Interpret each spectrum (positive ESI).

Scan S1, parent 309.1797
strong (>30%): 291.171 [C16H23N2O3+ (loss of H2O)] 166.084 164.070 [C9H10NO2+] 138.090 [C8H12NO+] 136.075 [C8H10NO+] 126.091 [C7H12NO+]
medium (5-30%): 309.177 [precursor] 307.155 292.166 183.089 [C9H13NO3+•] 182.078 165.068 128.053 83.083
Assignment: Tentative composition C16H25N2O4+. A better scan would help confirm this. Retention 3.1 min.

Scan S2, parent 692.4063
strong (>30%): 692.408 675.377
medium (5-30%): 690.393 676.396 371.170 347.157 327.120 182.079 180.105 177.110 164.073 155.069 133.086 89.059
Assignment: Tentative composition C30H62NO16+. A better scan would help confirm this. Retention 3.1 min.

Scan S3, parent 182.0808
strong (>30%): 164.070 [C9H10NO2+ (loss of H2O)] 136.075 [C8H10NO+ (loss of CH2O2)]
medium (5-30%): 182.080 [precursor] 165.069 158.060
weak (<5%): 164.014 159.973 159.947 141.960 135.078 125.097 115.021 113.966 109.100
Assignment: Likely formula C9H11NO3 ([M+H]+, ion C9H12NO3+). A better scan would help confirm this. Retention 3.1 min.

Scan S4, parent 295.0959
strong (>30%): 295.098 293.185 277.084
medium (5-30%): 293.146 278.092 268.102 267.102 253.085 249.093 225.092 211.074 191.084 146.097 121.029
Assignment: Losses from the precursor: H2O to 277.084, CO to 267.102, C2H2O to 253.085. Small ions: 146.097 C10H12N+. Formula: undetermined. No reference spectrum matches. Retention 3.2 min.

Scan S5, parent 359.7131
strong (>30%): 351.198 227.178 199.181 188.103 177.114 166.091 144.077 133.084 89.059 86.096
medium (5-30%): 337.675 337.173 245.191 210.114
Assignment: Small ions: 144.077 C5H10N3O2+, 89.059 C4H9O2+, 86.096 C5H12N+. Formula: undetermined. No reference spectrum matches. Retention 3.2 min.

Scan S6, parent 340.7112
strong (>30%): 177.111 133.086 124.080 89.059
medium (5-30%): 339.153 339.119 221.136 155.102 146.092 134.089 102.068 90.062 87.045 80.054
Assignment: Small ions: 133.086 C6H13O3+, 89.059 C4H9O2+. Formula: undetermined. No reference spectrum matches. Retention 3.2 min.

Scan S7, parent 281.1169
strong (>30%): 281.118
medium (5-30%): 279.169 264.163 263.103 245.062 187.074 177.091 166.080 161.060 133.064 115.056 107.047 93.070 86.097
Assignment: Small ions: 93.070 C7H9+, 86.097 C5H12N+. Formula: undetermined. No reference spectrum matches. Retention 3.2 min.

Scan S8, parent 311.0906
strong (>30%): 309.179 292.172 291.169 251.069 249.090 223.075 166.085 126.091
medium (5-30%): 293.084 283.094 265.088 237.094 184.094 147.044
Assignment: The ion is C18H15O5+. A better scan would help confirm this. Much of the strong signal is not assigned to this ion. Retention 3.3 min.

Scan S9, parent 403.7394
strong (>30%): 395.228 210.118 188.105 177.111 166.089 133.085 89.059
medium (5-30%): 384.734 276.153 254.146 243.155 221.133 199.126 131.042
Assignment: Small ions: 89.059 C4H9O2+. Formula: undetermined. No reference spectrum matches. Retention 3.3 min.

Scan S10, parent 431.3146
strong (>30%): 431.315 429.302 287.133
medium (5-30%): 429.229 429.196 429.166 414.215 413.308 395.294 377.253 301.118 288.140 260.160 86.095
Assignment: Losses from the precursor: 2 H2O to 395.294. Formula: undetermined. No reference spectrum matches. Retention 3.3 min.

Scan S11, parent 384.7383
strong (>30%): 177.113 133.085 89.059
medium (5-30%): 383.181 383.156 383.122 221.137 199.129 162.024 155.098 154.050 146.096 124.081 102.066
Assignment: Small ions: 146.096 C10H12N+, 102.066 C3H8N3O+, 89.059 C4H9O2+. Formula: undetermined. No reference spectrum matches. Retention 3.3 min.

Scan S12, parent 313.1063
strong (>30%): 296.097 295.095 [C18H15O4+ (loss of H2O)] 267.101 [C17H15O3+ (loss of CH2O2)]
medium (5-30%): 268.106 250.096 249.091 [C17H13O2+ (loss of CH2O2 + H2O)] 225.089 221.096 [C16H13O+ (loss of C2H4O4)] 207.081 [C15H11O+] 182.071 173.060 [C11H9O2+] 171.113 139.087 86.099
Assignment: Likely formula C18H16O5 ([M+H]+, ion C18H17O5+). A better scan would help confirm this. Retention 3.4 min.

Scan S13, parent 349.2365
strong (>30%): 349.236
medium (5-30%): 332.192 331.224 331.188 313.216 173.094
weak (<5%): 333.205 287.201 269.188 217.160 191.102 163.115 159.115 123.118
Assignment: Likely formula C21H32O4 ([M+H]+, ion C21H33O4+). Retention 3.4 min.

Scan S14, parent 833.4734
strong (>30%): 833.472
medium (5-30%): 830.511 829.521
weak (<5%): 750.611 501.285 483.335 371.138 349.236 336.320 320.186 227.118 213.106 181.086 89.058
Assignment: Tentative composition C36H74NaO19+. Another ion of the same compound would help confirm this. Retention 3.4 min.

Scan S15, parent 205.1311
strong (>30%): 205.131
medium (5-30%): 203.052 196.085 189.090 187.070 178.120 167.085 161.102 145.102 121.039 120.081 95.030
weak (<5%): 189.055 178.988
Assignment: The ion is C10H18N2NaO+. A better scan would help confirm this. Retention 3.4 min.

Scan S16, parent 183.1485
strong (>30%): 183.149 [precursor] 156.138 [C9H18NO+ (loss of HCN)]
medium (5-30%): 164.070
weak (<5%): 177.981 167.107 165.073 141.949 140.107 136.074 119.085 118.066 117.980 113.964 100.068
Assignment: Likely formula C10H18N2O ([M+H]+, ion C10H19N2O+). A better scan would help confirm this. Retention 3.4 min.

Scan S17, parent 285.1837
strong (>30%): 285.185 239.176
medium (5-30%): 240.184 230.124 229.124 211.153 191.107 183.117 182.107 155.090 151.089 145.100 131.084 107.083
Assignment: The ion is C19H25O2+. A better scan would help confirm this. Retention 3.4 min.

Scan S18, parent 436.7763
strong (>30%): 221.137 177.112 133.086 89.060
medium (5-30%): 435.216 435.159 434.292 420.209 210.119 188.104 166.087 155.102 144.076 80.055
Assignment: Small ions: 144.076 C5H10N3O2+, 133.086 C6H13O3+, 89.060 C4H9O2+. Formula: undetermined. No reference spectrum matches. Retention 3.4 min.

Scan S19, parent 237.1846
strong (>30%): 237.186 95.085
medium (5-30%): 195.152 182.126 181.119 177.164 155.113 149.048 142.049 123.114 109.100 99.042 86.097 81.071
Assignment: Losses from the precursor: C2H4O2 to 177.164. Small ions: 109.100 C8H13+, 95.085 C7H11+, 86.097 C5H12N+. Formula: undetermined. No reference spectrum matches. Retention 3.4 min.

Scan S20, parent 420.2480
strong (>30%): 420.250 [precursor]
medium (5-30%): 418.230 295.165 [C15H23N2O4+] 277.154 [C15H21N2O3+] 249.160 [C14H21N2O2+] 194.105 [C10H14N2O2+•] 168.099 150.091 [C9H12NO+]
weak (<5%): 383.221 296.167 272.114 [C15H16N2O3+•] 250.170 239.136 225.096
Assignment: Tentative composition C22H34N3O5+. A better scan would help confirm this. Retention 3.4 min.

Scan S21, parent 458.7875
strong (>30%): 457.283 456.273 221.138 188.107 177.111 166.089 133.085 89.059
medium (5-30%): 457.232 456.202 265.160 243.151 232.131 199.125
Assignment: Small ions: 89.059 C4H9O2+. Formula: undetermined. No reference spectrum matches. Retention 3.4 min.

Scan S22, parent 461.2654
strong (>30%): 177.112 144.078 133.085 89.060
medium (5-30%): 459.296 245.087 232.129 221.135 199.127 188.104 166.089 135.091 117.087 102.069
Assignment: Small ions: 135.091 C8H11N2+, 133.085 C6H13O3+, 89.060 C4H9O2+. Formula: undetermined. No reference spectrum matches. Retention 3.5 min.

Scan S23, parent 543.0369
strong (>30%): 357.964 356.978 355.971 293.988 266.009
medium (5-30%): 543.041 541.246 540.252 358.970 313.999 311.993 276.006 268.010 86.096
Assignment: Small ions: 86.096 C5H12N+. Candidate ion formulas, none certain: C20H19N2O12S2+ (79% of fragment height). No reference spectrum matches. Retention 3.5 min.

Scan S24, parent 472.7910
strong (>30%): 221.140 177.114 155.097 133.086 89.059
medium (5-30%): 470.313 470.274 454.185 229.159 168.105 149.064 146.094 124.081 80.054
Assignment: Small ions: 133.086 C6H13O3+, 89.059 C4H9O2+. Formula: undetermined. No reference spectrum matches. Retention 3.5 min.

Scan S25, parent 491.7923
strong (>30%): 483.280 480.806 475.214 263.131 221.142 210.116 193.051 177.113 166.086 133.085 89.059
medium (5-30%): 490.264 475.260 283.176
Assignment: Small ions: 166.086 C9H12NO2+. Formula: undetermined. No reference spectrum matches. Retention 3.5 min.

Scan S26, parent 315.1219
strong (>30%): 315.125 [precursor] 297.112 [C18H17O4+ (loss of H2O)] 295.092 133.064 [C9H9O+]
medium (5-30%): 298.113 297.189 279.102 [C18H15O3+ (loss of 2 H2O)] 249.090 [C17H13O2+ (loss of CH6O3)] 204.085 165.054 [C9H9O3+] 145.064 [C10H9O+] 134.068 123.042 107.048
Assignment: Likely formula C18H18O5 ([M+H]+, ion C18H19O5+). Retention 3.5 min.
Chance of each structure for C18H18O5 [M+H]+: 5-Hydroxyenterolactone, O=C1OCC(Cc2cccc(O)c2)C1Cc1cc(O)cc(O)c1: 0.14 | 2-Hydroxyenterolactone, O=C1OCC(Cc2cccc(O)c2)C1Cc1cccc(O)c1O: 0.13 | 6-Hydroxyenterolactone, O=C1OCC(Cc2cccc(O)c2)C1Cc1cc(O)ccc1O: 0.12 | 4-Hydroxyenterolactone, O=C1OCC(Cc2cccc(O)c2)C1Cc1ccc(O)c(O)c1: 0.10 | other: 0.51

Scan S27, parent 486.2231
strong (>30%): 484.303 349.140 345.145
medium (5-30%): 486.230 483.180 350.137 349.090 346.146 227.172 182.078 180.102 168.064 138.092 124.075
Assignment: Small ions: 138.092 C8H12NO+. Formula: undetermined. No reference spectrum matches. Retention 3.5 min.

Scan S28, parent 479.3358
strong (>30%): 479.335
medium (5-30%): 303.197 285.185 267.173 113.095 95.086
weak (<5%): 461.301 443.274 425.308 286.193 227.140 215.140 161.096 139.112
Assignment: Formula: undetermined. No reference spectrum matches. Retention 3.5 min.

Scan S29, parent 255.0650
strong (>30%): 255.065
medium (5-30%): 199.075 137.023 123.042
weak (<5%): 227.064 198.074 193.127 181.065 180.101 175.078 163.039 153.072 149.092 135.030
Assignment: Likely formula C15H10O4 ([M+H]+, ion C15H11O4+). Retention 3.5 min.

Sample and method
Sample origin: Homo sapiens
Acquired on: maXis impact HD
Run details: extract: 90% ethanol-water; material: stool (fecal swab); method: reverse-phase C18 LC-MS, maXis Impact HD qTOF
Title: American Gut Phase 1 - Metabolomics
Tags: human, stool, fecal, metabolome
Repository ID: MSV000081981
